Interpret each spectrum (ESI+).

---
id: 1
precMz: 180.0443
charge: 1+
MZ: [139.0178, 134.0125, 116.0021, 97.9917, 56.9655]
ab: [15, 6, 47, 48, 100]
Reads as calcium adduct ion (CaC6H10N3O+). Estimated probability 0.94. RT 295 s.

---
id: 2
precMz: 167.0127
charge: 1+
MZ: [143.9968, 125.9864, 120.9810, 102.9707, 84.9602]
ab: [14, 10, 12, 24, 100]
Reads as inorganic or metal-containing ion. Estimated probability 0.80. RT 305 s.

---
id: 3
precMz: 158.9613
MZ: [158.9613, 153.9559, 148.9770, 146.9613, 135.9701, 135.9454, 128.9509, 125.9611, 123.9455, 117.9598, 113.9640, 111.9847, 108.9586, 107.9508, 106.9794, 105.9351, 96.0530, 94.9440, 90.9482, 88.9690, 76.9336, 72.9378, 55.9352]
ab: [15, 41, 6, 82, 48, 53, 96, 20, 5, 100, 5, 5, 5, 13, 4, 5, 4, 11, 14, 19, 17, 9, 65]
Reads as inorganic or metal-containing ion. Estimated probability 0.80. RT 299 s.

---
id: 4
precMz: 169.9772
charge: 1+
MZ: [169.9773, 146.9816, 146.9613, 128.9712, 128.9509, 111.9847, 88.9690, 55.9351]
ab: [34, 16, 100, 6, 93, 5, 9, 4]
Reads as inorganic or metal-containing ion. Estimated probability 0.80. RT 295 s.

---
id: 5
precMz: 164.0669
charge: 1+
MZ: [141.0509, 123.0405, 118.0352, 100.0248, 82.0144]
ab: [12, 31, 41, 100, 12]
Reads as magnesium adduct ion (MgC6H10N3O+). Estimated probability 0.56. RT 304 s.

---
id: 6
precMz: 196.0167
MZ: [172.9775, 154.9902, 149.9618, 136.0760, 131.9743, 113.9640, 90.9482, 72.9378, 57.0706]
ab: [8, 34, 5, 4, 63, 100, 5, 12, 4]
Reads as inorganic or metal-containing ion. Estimated probability 0.80. RT 305 s.

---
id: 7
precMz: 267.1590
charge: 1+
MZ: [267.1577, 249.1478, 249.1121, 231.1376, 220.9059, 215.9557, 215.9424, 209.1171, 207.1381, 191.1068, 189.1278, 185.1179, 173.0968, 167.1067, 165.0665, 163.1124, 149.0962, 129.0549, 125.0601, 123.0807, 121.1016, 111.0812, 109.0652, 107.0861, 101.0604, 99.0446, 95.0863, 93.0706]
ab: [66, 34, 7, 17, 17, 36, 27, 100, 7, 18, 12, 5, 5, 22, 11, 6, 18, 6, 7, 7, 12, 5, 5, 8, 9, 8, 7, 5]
Losses from the precursor: 2 H2O to 231.1376, C6H10O4 to 121.1016. Small ions: 163.1124 C11H15O+, 149.0962 C10H13O+, 129.0549 C6H9O3+, 125.0601 C7H9O2+, 123.0807 C8H11O+, 121.1016 C9H13+, 109.0652 C7H9O+, 107.0861 C8H11+, 99.0446 C5H7O2+. RT 289 s.

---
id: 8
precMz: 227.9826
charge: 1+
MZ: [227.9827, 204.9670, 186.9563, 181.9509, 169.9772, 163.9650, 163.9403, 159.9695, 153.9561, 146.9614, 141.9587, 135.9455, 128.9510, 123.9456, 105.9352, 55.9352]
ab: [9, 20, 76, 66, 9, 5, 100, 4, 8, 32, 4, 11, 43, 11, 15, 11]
Reads as inorganic or metal-containing ion. Estimated probability 0.80. RT 290 s.

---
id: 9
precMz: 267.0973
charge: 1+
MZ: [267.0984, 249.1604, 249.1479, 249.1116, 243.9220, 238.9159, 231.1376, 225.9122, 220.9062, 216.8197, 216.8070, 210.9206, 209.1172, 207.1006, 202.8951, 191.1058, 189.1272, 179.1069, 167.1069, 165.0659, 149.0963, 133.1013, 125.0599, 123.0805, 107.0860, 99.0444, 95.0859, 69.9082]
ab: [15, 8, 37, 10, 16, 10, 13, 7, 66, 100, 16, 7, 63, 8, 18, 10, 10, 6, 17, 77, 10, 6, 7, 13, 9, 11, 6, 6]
Small ions: 167.1069 C10H15O2+, 133.1013 C10H13+, 125.0599 C7H9O2+, 123.0805 C8H11O+, 107.0860 C8H11+, 99.0444 C5H7O2+, 95.0859 C7H11+. RT 287 s.

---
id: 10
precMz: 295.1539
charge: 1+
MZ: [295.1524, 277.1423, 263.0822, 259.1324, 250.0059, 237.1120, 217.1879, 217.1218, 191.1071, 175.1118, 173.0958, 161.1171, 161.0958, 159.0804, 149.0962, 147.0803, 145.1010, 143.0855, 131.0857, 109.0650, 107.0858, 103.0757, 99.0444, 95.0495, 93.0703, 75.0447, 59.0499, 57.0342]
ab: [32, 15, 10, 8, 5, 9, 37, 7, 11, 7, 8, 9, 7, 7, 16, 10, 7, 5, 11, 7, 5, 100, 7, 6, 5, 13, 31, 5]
annotation: ["precursor", null, null, "C16H19O3+", null, "C13H17O4+", null, "C14H17O2+", "C12H15O2+", "C12H15O+", "C12H13O+", "C8H17O3+", "C11H13O+", "C11H11O+", "C10H13O+", "C10H11O+", "C11H13+", "C11H11+", "C10H11+", "C7H9O+", "C8H11+", "C5H11O2+", "C5H7O2+", "C6H7O+", "C7H9+", "C3H7O2+", "C3H7O+", "C3H5O+"]
C16H23O5+; most likely C16H22O5 as [M+H]+. No structure assigned. Estimated probability 0.75. RT 290 s.

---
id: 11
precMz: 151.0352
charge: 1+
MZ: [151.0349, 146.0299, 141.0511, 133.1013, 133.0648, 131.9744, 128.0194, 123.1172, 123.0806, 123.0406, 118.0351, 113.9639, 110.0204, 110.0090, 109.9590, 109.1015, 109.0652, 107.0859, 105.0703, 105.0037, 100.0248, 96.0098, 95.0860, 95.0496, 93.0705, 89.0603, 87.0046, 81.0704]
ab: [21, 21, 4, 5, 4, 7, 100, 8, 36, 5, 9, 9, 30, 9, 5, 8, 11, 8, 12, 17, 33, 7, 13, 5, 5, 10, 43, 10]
Reads as magnesium adduct ion (MgC5H7N2O2+). This scan alone may not settle the call. Estimated probability 0.77. RT 300 s.

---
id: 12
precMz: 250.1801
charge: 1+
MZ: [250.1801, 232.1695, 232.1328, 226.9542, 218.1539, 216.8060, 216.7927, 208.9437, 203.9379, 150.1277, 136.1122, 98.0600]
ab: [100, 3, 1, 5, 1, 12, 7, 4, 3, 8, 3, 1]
Tentative composition C15H24NO2+. Another ion of the same compound would help confirm this. RT 289 s.

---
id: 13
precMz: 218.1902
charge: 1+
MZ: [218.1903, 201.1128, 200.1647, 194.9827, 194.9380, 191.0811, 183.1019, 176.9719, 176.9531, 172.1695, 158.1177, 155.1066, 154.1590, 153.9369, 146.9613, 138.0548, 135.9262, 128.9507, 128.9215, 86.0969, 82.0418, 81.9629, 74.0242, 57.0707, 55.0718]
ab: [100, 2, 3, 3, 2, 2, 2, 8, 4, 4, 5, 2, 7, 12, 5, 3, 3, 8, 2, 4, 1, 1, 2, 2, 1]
Small ions: 86.0969 C5H12N+. Often a marker: 86.0969 (leucine or isoleucine immonium); isomers are possible. RT 307 s.

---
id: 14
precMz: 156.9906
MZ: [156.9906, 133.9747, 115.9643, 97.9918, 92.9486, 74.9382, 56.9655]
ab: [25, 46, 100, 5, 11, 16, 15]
Reads as inorganic or metal-containing ion. Estimated probability 0.80. RT 301 s.

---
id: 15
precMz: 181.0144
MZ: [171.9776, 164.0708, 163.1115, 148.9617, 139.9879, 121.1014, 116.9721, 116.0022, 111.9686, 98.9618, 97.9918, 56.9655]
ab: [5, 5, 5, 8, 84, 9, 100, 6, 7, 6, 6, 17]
Reads as inorganic or metal-containing ion. Estimated probability 0.80. RT 305 s.

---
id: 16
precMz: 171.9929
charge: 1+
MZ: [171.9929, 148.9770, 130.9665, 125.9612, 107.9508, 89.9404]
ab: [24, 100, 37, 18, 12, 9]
Reads as inorganic or metal-containing ion. Estimated probability 0.80. RT 293 s.

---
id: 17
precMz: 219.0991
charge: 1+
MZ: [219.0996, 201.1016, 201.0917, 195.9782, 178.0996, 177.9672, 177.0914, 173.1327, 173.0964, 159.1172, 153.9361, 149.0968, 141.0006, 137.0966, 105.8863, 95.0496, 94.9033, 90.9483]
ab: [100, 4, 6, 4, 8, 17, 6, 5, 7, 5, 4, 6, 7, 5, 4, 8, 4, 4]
The ion is C11H16NaO3+. Another ion of the same compound would help confirm this. RT 287 s.

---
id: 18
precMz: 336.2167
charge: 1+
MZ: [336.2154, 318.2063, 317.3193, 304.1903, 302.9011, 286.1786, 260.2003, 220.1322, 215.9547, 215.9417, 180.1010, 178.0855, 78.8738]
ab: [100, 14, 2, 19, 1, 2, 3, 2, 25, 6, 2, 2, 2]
Losses from the precursor: H2O to 318.2063, CH4O to 304.1903. RT 296 s.

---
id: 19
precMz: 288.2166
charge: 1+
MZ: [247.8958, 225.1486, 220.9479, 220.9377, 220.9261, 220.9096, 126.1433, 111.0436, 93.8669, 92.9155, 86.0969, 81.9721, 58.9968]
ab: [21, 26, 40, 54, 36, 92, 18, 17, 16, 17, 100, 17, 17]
The ion is C15H30NO4+. RT 304 s.

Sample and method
Source given for the study: environmental samples
Preparation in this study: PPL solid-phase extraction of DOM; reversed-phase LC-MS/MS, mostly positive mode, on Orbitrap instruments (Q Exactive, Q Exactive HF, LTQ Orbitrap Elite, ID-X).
Sample: method: laboratory 8; extract: PPL solid-phase extraction; material: algae extract
Data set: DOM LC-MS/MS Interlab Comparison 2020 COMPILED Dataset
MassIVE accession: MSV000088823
